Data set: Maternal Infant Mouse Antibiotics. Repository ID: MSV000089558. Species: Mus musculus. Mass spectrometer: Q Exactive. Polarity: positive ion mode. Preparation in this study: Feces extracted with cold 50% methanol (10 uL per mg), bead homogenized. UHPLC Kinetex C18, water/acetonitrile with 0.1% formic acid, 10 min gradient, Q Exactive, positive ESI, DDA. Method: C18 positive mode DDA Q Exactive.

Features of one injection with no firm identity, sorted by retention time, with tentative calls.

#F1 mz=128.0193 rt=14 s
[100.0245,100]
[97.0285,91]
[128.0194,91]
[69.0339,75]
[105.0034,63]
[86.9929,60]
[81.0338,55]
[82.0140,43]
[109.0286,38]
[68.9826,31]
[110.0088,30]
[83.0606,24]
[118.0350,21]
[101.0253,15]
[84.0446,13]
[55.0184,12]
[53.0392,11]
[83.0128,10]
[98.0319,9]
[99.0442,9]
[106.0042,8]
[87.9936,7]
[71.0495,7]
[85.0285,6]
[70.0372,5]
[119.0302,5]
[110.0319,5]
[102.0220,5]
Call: Probably not a sample metabolite as such: magnesium adduct ion, MgC3H6NO3+. This scan alone may not settle the call.

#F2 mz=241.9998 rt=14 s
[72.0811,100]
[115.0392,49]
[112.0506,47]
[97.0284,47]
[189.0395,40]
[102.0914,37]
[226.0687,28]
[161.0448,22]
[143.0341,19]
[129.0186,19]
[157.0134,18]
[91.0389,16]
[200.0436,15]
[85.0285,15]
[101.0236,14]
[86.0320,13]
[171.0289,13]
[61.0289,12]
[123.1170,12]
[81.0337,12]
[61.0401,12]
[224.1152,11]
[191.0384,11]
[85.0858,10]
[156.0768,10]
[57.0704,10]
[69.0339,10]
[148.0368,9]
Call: Reads as inorganic or metal-containing ion. This scan alone may not settle the call.

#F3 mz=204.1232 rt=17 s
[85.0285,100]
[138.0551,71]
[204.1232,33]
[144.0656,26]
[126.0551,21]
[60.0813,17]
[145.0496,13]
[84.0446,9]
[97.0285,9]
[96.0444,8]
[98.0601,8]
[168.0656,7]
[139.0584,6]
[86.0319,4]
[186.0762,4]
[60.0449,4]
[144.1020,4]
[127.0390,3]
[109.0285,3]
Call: Tentatively Acetylcarnitine, CC(=O)OC(CC(=O)O)C[N+](C)(C)C or a related isomer (C9H18NO4, [M]+). Likely class: Fatty Acyls.
Annotated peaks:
204.1232 C9H18NO4+ precursor
145.0496 C6H9O4+ (loss of C3H9N)
144.0656 C6H10NO3+ (loss of C3H8O)
138.0551 C7H8NO2+ (loss of C2H10O2)
126.0551 C6H8NO2+ (loss of C3H10O2)
98.0601 C5H8NO+
97.0285 C5H5O2+
96.0444 C5H6NO+
85.0285 C4H5O2+
84.0446 C4H6NO+
60.0813 C3H10N+
Candidates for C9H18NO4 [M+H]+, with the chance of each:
Acetylcarnitine, CC(=O)OC(CC(=O)O)C[N+](C)(C)C, p=0.30
something else, p=0.70

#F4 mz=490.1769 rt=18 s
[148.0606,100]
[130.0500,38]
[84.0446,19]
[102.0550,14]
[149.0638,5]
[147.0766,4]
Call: Probably not a sample metabolite as such: magnesium adduct ion, MgC17H30N4O11+.

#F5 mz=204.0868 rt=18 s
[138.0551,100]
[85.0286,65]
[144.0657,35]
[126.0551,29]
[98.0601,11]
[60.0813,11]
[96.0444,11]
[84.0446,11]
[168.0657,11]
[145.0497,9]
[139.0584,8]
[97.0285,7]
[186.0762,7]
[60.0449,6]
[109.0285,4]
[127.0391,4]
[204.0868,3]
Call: Tentatively N-acetylglucosamine, CC(=O)NC1C(O)OC(CO)C(O)C1O (C8H15NO6, [M+H-H2O]+). Likely class: Organooxygen compounds.
Annotated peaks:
204.0868 C8H14NO5+ precursor
186.0762 C8H12NO4+ (loss of H2O)
168.0657 C8H10NO3+ (loss of 2 H2O)
145.0497 C6H9O4+ (loss of C2H5NO)
144.0657 C6H10NO3+ (loss of C2H4O2)
138.0551 C7H8NO2+ (loss of CH6O3)
127.0391 C6H7O3+ (loss of C2H7NO2)
126.0551 C6H8NO2+ (loss of C2H6O3)
109.0285 C6H5O2+ (loss of C2H9NO3)
98.0601 C5H8NO+
97.0285 C5H5O2+
96.0444 C5H6NO+
85.0286 C4H5O2+
84.0446 C4H6NO+
60.0813 C3H10N+
60.0449 C2H6NO+
Candidates, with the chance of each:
N-acetylglucosamine, CC(=O)NC1C(O)OC(CO)C(O)C1O as [M+H-H2O]+, p=0.57
N-Acetyl-glucopyranosylamine, CC(=O)NC1OC(CO)C(O)C(O)C1O as [M+H-H2O]+, p=0.09
CC1=NC2C(O1)OC(CO)C(O)C2O as [M+H]+, p=0.03
something else, p=0.31

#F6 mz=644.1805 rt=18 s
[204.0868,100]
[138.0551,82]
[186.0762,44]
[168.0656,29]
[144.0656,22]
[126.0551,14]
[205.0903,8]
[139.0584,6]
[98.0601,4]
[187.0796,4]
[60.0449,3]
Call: Fragments with one fitting formula: 168.0656 C8H10NO3+, 144.0656 C6H10NO3+, 138.0551 C7H8NO2+, 126.0551 C6H8NO2+.

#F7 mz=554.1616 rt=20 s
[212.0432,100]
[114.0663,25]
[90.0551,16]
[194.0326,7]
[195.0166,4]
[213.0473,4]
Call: Fragments with one fitting formula: 114.0663 C4H8N3O+, 90.0551 C3H8NO2+. Candidate ion formulas, none certain: C29H30Cl2N3O4+ (96% of fragment height).

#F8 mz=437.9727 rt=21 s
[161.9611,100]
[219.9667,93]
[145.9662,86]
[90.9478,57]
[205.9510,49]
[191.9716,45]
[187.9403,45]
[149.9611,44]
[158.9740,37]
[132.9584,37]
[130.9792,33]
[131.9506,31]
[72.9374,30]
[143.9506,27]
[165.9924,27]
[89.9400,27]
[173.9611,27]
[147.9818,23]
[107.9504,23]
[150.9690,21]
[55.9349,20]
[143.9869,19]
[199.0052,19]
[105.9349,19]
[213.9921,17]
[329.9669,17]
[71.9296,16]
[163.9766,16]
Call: Reads as inorganic or metal-containing ion.

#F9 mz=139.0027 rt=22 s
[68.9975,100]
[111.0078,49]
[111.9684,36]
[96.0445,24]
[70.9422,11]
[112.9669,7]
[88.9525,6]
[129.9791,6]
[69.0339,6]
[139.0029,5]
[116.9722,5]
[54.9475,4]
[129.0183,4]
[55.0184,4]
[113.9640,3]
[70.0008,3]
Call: Tentative composition C6H3O4+. May be an in-source fragment.
Annotated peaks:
139.0029 C6H3O4+ precursor
111.0078 C5H3O3+ (loss of CO)
68.9975 C3HO2+ (loss of C3H2O2)

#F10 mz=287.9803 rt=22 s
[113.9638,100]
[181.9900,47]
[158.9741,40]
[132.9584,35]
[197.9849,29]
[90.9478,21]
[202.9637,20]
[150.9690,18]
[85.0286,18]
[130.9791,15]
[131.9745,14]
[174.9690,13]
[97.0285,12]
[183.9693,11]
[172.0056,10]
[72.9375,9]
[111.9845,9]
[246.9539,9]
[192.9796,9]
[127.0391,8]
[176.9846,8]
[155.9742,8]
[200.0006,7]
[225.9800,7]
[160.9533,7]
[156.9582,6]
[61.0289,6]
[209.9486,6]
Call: Reads as inorganic or metal-containing ion.

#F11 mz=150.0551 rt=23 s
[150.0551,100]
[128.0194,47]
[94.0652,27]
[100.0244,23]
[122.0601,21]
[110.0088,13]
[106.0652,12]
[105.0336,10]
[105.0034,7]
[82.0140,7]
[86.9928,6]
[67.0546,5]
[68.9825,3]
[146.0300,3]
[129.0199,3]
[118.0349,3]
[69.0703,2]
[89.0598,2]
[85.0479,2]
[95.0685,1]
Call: Tentative composition C8H8NO2+.

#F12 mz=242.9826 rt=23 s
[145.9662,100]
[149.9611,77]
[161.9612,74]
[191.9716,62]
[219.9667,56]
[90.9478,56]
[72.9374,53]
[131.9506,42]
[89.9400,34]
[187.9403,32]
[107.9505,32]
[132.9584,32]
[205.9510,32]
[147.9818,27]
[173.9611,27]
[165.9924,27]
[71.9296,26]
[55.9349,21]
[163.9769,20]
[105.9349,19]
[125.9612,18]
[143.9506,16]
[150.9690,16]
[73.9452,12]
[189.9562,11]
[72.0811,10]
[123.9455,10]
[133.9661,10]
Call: Reads as inorganic or metal-containing ion.

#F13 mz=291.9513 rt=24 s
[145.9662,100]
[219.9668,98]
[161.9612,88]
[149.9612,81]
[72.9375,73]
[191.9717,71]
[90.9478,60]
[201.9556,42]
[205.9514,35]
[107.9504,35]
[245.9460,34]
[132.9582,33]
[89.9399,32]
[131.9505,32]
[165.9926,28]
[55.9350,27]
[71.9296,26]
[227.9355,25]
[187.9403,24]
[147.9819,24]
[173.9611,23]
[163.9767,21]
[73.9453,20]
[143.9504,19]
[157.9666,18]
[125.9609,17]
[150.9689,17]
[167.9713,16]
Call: Reads as inorganic or metal-containing ion.

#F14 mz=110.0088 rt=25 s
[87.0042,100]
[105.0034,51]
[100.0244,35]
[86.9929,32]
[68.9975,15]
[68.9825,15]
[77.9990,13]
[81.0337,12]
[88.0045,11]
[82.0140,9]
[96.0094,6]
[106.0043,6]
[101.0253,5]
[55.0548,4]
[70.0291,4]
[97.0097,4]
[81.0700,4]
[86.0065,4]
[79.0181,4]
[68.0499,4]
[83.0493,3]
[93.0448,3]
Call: Probably not a sample metabolite as such: magnesium adduct ion, MgC3H4NO2+.

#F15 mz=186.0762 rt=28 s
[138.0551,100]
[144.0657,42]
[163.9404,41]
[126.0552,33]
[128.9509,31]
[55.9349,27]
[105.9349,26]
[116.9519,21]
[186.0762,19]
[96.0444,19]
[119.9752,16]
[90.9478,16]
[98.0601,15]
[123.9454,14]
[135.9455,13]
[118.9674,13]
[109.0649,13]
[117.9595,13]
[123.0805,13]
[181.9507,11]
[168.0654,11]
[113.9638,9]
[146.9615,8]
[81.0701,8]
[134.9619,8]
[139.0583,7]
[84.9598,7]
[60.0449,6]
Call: The ion is C8H12NO4+.
